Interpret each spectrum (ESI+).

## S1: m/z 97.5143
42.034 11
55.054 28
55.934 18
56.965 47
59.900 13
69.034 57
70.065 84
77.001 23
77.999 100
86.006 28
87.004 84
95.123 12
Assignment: No confident match or formula. The spectrum may be mixed. Eluted at 2.4 min. CE 30.

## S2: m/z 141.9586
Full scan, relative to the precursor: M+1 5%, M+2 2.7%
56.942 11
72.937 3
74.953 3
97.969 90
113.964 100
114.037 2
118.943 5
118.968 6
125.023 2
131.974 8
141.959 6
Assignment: Likely inorganic or metal-containing ion. Estimated probability 0.80. Eluted at 2.5 min. CE 30.

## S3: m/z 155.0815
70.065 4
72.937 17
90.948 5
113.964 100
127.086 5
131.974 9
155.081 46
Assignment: The ion is C7H11N2O2+. May be an in-source fragment. Much of the strong signal is not assigned to this ion. The spectrum may be mixed. Eluted at 2.5 min. CE 30.

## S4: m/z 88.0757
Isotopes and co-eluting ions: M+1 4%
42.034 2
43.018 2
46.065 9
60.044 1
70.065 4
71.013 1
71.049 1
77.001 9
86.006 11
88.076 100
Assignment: Ion C4H10NO+, likely [M+H]+ of C4H9NO; structure open. Eluted at 2.5 min. CE 30.

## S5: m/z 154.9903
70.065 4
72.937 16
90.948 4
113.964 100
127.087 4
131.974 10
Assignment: Likely inorganic or metal-containing ion. Estimated probability 0.80. The spectrum may be mixed. Eluted at 2.5 min. CE 30.

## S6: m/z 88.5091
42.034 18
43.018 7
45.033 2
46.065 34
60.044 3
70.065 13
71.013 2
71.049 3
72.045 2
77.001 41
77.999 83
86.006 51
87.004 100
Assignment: Unknown. The spectrum may be mixed. Eluted at 2.4 min. CE 30.

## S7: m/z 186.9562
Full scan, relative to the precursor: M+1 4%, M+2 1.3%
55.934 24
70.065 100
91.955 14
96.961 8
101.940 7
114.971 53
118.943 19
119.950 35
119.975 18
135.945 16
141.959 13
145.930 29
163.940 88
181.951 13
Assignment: Likely inorganic or metal-containing ion. Estimated probability 0.80. Eluted at 2.5 min. CE 30.

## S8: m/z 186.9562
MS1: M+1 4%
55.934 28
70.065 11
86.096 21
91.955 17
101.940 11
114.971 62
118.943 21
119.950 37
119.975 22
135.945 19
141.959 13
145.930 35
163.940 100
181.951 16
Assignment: Likely inorganic or metal-containing ion. Estimated probability 0.80. Eluted at 2.5 min. CE 30.

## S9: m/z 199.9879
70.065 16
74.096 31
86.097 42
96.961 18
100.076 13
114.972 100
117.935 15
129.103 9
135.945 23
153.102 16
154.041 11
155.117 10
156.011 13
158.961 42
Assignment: Likely metal adduct ion. Estimated probability 0.74. Eluted at 2.5 min. CE 30.

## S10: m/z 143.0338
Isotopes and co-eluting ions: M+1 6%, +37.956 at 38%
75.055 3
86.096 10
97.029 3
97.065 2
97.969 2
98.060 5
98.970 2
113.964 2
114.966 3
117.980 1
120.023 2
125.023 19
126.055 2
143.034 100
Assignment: Precursor loses H2O to 125.023, CH2O2 to 97.029. Low-mass fragments fit 125.023 C6H5O3+, 97.029 C5H5O2+. Eluted at 2.5 min. CE 30.

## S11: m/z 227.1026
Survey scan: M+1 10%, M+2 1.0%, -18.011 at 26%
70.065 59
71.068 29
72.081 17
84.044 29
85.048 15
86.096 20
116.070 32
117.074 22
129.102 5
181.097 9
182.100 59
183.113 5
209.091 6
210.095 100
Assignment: Ion C10H15N2O4+, likely [M+H]+ of C10H14N2O4; structure open. Much of the strong signal is not assigned to this ion. Eluted at 2.5 min. CE 30.

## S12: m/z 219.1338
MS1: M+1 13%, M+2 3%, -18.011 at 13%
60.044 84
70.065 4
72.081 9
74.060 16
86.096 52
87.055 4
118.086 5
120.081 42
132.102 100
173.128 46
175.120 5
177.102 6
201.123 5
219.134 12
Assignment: Ion C9H19N2O4+, likely [M+H]+ of C9H18N2O4; structure open. Estimated probability 0.97. Eluted at 2.4 min. CE 30.
Structure candidates for C9H18N2O4 [M+H]+, most likely first: Serylleucine, CC(C)CC(NC(=O)C(N)CO)C(=O)O, p=0.30 | Ser-Ile, CCC(C)C(NC(=O)C(N)CO)C(=O)O, p=0.13 | other, p=0.57
Fragment ions: 219.134 C9H19N2O4+ precursor | 201.123 C9H17N2O3+ (H2O lost) | 173.128 C8H17N2O2+ (CH2O2 lost) | 132.102 C6H14NO2+ (C3H5NO2 lost) | 120.081 C8H10N+ (CH9NO4 lost) | 118.086 C5H12NO2+ | 87.055 C3H7N2O+ | 86.096 C5H12N+ | 74.060 C3H8NO+ | 72.081 C4H10N+ | 70.065 C4H8N+ | 60.044 C2H6NO+

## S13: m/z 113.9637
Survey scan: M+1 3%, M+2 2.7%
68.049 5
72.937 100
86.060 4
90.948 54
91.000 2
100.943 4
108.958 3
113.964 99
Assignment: Likely iron adduct ion: FeC2H4NO+. Estimated probability 0.97. Eluted at 2.5 min. CE 30.

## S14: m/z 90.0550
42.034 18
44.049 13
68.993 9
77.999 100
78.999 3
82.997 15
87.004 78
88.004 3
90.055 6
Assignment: The ion is C3H8NO2+. Much of the strong signal is not assigned to this ion. The spectrum may be mixed. Eluted at 2.5 min. CE 30.

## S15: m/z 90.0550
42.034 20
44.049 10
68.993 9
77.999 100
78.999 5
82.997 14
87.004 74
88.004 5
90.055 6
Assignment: The ion is C3H8NO2+. Much of the strong signal is not assigned to this ion. The spectrum may be mixed. Eluted at 2.4 min. CE 30.

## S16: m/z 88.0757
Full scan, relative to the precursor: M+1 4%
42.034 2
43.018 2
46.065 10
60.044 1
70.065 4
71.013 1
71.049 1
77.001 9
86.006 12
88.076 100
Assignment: The ion is C4H10NO+. May be an in-source fragment. Eluted at 2.5 min. CE 30.

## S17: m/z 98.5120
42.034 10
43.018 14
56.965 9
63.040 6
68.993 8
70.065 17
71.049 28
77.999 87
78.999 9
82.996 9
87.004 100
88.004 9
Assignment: No confident match or formula. Eluted at 2.5 min. CE 30.

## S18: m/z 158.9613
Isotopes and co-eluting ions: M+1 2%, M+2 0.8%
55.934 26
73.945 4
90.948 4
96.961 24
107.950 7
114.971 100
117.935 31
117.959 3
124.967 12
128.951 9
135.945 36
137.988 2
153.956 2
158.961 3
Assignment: Likely inorganic or metal-containing ion. Estimated probability 0.80. Eluted at 2.5 min. CE 30.

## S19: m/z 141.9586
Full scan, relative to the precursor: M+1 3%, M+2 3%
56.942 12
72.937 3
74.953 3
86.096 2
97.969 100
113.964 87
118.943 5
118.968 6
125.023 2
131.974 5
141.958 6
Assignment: Likely inorganic or metal-containing ion. Estimated probability 0.80. Eluted at 2.4 min. CE 30.

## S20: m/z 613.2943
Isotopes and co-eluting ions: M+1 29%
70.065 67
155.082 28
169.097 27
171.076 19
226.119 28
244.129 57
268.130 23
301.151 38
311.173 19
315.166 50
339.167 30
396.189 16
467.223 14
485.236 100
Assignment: Tentative composition C25H41N8O10+. Estimated probability 0.63. Eluted at 2.5 min. CE 30.
Fragment ions: 485.236 C20H33N6O8+ | 467.223 C17H33N5O10+• | 396.189 C19H28N2O7+• | 339.167 C15H23N4O5+ | 315.166 C13H23N4O5+ | 311.173 C15H19N8+ | 301.151 C12H21N4O5+ | 244.129 C10H18N3O4+ | 226.119 C10H16N3O3+ | 171.076 C7H11N2O3+ | 169.097 C8H13N2O2+ | 155.082 C7H11N2O2+ | 70.065 C4H8N+

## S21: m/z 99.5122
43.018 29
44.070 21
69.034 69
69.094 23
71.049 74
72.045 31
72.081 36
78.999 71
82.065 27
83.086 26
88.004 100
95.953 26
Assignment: Unknown. The spectrum may be mixed. Eluted at 2.5 min. CE 30.

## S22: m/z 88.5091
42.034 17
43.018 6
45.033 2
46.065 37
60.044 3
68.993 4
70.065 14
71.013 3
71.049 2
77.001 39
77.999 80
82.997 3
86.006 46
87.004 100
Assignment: No annotation. The spectrum may be mixed. Eluted at 2.5 min. CE 30.

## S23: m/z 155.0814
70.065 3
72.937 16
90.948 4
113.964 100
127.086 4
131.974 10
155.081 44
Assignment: The ion is C7H11N2O2+. May be an in-source fragment. Much of the strong signal is not assigned to this ion. The spectrum may be mixed. Eluted at 2.4 min. CE 30.

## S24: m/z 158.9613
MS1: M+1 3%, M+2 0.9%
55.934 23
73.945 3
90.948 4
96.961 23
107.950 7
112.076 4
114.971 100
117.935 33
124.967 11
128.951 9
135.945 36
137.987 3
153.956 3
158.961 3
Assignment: Likely inorganic or metal-containing ion. Estimated probability 0.80. Eluted at 2.4 min. CE 30.

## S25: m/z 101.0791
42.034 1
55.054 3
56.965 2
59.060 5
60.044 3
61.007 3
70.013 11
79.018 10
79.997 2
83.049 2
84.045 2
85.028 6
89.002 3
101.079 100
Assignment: Unassigned. The spectrum may be mixed. Eluted at 2.5 min. CE 30.

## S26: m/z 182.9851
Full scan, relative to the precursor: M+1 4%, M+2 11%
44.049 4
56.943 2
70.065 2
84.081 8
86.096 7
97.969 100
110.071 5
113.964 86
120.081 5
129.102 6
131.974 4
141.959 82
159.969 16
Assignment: Likely inorganic or metal-containing ion. Estimated probability 0.80. Eluted at 2.4 min. CE 30.

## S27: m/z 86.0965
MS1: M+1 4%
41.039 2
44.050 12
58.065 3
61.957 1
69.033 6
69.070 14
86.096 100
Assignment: Ion C5H12N+, likely [M+H]+ of C5H11N; structure open. Estimated probability 0.77. Eluted at 2.5 min. CE 30.
Structure candidates for C5H11N [M+H]+, most likely first: 3-methylbutan-1-imine, CC(C)CC=N, p=0.04 | Piperidine, C1CCNCC1, p=0.04 | 2-Methylpyrrolidine, CC1CCCN1, p=0.04 | other, p=0.88
Fragment ions: 86.096 C5H12N+ precursor | 69.070 C5H9+ (NH3 lost) | 58.065 C3H8N+ (C2H4 lost) | 44.050 C2H6N+ (C3H6 lost) | 41.039 C3H5+ (C2H7N lost)

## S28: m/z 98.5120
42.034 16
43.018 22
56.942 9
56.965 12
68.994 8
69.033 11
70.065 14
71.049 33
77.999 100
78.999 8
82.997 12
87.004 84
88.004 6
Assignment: Not annotated. Eluted at 2.4 min. CE 30.

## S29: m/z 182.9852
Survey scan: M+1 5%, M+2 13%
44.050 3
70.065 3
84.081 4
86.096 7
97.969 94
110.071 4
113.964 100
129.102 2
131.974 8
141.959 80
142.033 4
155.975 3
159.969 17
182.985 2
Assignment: Likely inorganic or metal-containing ion. Estimated probability 0.80. Eluted at 2.5 min. CE 30.

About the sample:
Species: Lacticaseibacillus casei
Acquired on: Thermo Orbitrap Exploris 120
Treatment: hydrogen peroxide oxidative stress
Material: bacterial cells
Medium: MRS
Time: 2 hours
Genotype: evolved strain
Dose: 1.5 mM
Method: positive ion mode, reversed phase
Data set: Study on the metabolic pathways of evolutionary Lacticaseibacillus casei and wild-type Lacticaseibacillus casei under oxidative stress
